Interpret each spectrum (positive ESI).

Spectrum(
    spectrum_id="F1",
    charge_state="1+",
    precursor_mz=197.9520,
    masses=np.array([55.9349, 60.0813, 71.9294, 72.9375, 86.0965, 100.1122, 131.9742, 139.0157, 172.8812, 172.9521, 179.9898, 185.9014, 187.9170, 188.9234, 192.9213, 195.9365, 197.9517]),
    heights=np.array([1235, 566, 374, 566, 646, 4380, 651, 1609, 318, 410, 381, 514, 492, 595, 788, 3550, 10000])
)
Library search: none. No formula scored well. Retention 0.5 min.

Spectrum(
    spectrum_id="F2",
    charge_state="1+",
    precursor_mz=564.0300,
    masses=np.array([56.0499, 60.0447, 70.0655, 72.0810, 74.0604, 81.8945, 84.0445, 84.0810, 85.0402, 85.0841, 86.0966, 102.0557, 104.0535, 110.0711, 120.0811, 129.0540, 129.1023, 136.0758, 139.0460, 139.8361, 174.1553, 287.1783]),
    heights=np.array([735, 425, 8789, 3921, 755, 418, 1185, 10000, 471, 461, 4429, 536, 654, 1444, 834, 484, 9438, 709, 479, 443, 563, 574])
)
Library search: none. No formula scored well. By mass alone: 136.0758 C8H10NO+, 129.1023 C6H13N2O+, 120.0811 C8H10N+, 110.0711 C5H8N3+, 102.0557 C4H8NO2+, 86.0966 C5H12N+, 84.0810 C5H10N+, 84.0445 C4H6NO+, 74.0604 C3H8NO+, 72.0810 C4H10N+, 70.0655 C4H8N+, 56.0499 C3H6N+. Retention 3.9 min.

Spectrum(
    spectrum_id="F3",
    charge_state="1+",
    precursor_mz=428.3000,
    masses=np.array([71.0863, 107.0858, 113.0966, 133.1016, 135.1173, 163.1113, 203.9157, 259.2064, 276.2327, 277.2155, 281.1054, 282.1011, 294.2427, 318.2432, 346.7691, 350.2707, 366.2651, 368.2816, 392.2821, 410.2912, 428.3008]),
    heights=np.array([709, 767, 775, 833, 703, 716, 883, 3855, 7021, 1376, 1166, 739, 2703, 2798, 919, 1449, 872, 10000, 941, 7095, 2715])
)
Composition C23H42NO6+; not identified further. (p = 0.99). Retention 4.1 min.
Peaks:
- 428.3008 C23H42NO6+ (precursor)
- 410.2912 C23H40NO5+
- 366.2651 C21H36NO4+
- 350.2707 C21H36NO3+
- 318.2432 C20H32NO2+
- 294.2427 C18H32NO2+
- 277.2155 C18H29O2+
- 276.2327 C18H30NO+
- 163.1113 C11H15O+
- 135.1173 C10H15+
- 133.1016 C10H13+
- 113.0966 C7H13O+
- 107.0858 C8H11+
- 71.0863 C5H11+

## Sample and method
Source: Mus musculus
Acquired on: Q Exactive
Sample metadata: extract: methanol-water (1:1); material: colon; method: reverse phase C18, positive ESI, Q Exactive
Project: ABX 3D Mouse Plates 1-16
